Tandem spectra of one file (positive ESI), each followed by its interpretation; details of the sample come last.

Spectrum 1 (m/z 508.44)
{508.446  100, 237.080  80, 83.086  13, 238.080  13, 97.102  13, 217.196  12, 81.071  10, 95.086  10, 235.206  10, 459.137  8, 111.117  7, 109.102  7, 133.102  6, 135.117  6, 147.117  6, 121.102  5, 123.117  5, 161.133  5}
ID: By mass alone: 161.133 C12H17+, 147.117 C11H15+, 135.117 C10H15+, 133.102 C10H13+, 123.117 C9H15+, 121.102 C9H13+, 111.117 C8H15+, 109.102 C8H13+, 97.102 C7H13+, 95.086 C7H11+, 83.086 C6H11+, 81.071 C6H9+. RT 71 s.

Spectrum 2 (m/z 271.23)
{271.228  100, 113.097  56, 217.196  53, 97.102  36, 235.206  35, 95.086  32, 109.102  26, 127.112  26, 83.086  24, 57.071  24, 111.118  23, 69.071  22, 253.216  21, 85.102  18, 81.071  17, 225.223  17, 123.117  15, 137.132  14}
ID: By mass alone: 69.071 C5H9+. RT 73 s.

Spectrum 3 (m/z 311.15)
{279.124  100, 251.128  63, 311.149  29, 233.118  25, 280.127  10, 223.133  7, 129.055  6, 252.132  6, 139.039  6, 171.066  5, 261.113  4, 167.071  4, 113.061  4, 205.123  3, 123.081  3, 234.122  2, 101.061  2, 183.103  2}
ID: By mass alone: 129.055 C6H9O3+. RT 75 s.

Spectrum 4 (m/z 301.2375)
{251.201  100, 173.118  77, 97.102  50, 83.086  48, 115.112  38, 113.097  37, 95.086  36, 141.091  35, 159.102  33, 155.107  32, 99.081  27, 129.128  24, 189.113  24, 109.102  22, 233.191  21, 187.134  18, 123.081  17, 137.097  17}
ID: By mass alone: 173.118 C9H17O3+, 159.102 C8H15O3+, 155.107 C9H15O2+, 141.091 C8H13O2+, 129.128 C8H17O+, 115.112 C7H15O+, 113.097 C7H13O+, 109.102 C8H13+, 99.081 C6H11O+, 97.102 C7H13+, 95.086 C7H11+, 83.086 C6H11+. RT 76 s.

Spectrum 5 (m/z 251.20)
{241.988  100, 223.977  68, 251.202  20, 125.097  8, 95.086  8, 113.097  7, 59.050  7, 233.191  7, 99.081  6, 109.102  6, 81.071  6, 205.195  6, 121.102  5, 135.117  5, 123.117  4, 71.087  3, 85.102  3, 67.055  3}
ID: By mass alone: 125.097 C8H13O+, 121.102 C9H13+, 113.097 C7H13O+, 109.102 C8H13+, 99.081 C6H11O+, 95.086 C7H11+, 81.071 C6H9+. RT 78 s.

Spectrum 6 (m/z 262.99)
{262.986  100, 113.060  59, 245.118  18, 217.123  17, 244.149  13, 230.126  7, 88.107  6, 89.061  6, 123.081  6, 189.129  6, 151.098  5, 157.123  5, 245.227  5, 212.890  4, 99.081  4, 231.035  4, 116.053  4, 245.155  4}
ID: Not annotated. RT 79 s.

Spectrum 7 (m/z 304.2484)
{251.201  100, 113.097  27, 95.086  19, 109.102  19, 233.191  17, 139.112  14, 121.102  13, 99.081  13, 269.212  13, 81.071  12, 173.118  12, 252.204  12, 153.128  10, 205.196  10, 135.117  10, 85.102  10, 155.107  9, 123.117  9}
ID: By mass alone: 173.118 C9H17O3+, 113.097 C7H13O+, 99.081 C6H11O+, 95.086 C7H11+, 85.102 C6H13+, 81.071 C6H9+. RT 80 s.

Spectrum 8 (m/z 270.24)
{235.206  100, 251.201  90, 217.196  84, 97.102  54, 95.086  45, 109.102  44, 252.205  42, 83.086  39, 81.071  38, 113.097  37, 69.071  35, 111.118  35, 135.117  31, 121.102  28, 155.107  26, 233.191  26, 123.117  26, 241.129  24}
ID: By mass alone: 69.071 C5H9+. RT 80 s.

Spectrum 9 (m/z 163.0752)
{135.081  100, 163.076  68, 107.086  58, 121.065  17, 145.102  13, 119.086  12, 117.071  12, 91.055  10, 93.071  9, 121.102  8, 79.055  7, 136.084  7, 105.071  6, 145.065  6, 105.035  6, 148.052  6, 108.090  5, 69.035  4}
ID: By mass alone: 135.081 C9H11O+, 121.065 C8H9O+, 119.086 C9H11+, 117.071 C9H9+, 107.086 C8H11+, 105.071 C8H9+, 93.071 C7H9+, 91.055 C7H7+, 79.055 C6H7+. RT 86 s.

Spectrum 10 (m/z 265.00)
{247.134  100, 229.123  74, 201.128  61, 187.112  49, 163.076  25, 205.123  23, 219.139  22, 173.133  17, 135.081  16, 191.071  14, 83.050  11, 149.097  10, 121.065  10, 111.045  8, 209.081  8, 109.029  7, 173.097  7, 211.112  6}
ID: By mass alone: 111.045 C6H7O2+, 109.029 C6H5O2+. RT 87 s.

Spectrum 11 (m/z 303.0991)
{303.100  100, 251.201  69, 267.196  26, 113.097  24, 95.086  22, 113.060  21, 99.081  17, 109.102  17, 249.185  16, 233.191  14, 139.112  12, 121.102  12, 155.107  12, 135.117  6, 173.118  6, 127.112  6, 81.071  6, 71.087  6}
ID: By mass alone: 155.107 C9H15O2+, 135.117 C10H15+, 127.112 C8H15O+, 121.102 C9H13+, 113.097 C7H13O+, 113.060 C6H9O2+, 109.102 C8H13+, 99.081 C6H11O+, 95.086 C7H11+, 81.071 C6H9+. RT 88 s.

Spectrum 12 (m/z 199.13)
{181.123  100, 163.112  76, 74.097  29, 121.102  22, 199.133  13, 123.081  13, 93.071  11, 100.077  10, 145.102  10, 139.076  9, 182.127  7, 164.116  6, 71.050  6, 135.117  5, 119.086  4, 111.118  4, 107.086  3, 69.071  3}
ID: Not annotated. RT 89 s.

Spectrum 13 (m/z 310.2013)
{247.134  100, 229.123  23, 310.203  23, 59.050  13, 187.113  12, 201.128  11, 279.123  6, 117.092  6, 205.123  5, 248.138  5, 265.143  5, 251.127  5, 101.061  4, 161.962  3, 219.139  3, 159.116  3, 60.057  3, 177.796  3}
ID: By mass alone: 117.092 C6H13O2+. RT 91 s.

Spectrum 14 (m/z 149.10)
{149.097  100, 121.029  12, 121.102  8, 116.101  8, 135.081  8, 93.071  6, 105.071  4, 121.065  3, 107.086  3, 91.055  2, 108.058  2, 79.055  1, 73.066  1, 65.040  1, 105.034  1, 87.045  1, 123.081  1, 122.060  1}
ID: Unassigned. RT 100 s.

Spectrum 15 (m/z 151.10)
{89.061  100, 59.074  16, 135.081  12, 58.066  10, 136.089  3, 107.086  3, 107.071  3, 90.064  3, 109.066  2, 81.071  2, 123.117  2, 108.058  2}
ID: By mass alone: 135.081 C9H11O+. RT 102 s.

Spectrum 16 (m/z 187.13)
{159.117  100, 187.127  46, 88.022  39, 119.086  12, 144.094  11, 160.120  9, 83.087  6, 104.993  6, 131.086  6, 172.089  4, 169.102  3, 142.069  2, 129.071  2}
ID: No annotation. RT 102 s.

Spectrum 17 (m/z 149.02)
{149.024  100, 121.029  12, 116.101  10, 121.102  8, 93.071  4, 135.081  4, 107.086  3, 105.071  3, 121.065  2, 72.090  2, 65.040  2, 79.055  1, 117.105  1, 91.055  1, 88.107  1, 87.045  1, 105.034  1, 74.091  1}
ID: By mass alone: 65.040 C5H5+. RT 103 s.

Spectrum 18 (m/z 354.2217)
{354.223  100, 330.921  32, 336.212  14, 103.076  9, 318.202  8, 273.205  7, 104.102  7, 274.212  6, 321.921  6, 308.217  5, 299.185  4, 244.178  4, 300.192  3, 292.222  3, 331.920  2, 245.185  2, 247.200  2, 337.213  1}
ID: By mass alone: 103.076 C5H11O2+. RT 107 s.

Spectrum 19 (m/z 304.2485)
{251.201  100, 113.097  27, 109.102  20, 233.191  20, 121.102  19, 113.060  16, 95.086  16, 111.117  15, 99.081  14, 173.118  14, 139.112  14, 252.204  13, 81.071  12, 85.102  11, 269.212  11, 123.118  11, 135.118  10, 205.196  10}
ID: By mass alone: 173.118 C9H17O3+, 113.097 C7H13O+, 111.117 C8H15+, 99.081 C6H11O+, 95.086 C7H11+, 85.102 C6H13+, 81.071 C6H9+. RT 107 s.

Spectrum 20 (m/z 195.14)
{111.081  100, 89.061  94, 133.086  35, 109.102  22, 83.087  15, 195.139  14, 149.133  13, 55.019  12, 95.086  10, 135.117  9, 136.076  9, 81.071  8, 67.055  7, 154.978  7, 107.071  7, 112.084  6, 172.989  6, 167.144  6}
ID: By mass alone: 167.144 C11H19O+, 149.133 C11H17+, 135.117 C10H15+, 111.081 C7H11O+, 109.102 C8H13+, 95.086 C7H11+, 89.061 C4H9O2+, 83.087 C6H11+, 81.071 C6H9+, 67.055 C5H7+. RT 112 s.

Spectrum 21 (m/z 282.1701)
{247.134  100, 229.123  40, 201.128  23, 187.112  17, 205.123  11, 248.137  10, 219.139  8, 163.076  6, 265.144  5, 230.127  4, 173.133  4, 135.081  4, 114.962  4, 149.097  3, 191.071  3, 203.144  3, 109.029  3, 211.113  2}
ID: No confident match or formula. RT 116 s.

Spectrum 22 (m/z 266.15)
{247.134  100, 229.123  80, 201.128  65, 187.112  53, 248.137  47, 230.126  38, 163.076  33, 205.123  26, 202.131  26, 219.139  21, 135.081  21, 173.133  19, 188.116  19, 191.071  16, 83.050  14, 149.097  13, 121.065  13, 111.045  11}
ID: By mass alone: 149.097 C10H13O+, 135.081 C9H11O+, 121.065 C8H9O+, 111.045 C6H7O2+, 83.050 C5H7O+. RT 117 s.

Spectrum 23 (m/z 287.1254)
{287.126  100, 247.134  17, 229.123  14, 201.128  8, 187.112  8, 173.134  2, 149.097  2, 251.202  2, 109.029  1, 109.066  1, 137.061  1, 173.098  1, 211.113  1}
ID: By mass alone: 173.134 C13H17+, 149.097 C10H13O+, 109.066 C7H9O+, 109.029 C6H5O2+. RT 126 s.

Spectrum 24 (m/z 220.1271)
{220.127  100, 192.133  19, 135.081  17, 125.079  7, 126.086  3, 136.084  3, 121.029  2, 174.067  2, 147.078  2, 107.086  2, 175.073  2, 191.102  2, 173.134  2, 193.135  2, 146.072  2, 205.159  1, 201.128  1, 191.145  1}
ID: By mass alone: 173.134 C13H17+. RT 127 s.

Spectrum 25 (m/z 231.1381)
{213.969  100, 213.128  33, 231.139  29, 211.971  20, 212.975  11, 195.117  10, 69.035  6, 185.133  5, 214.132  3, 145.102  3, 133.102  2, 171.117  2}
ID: By mass alone: 69.035 C4H5O+. RT 130 s.

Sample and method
Instrument: Q Exactive
Preparation in this study: Chemical standards dissolved in methanol, 2 µl injection, positive mode MS/MS on Q Exactive.
Method: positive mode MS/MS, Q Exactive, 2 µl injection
Material: chemical standards of root exudate compounds
Run type: standard
Extract: methanol
Title: Library of exudate compounds
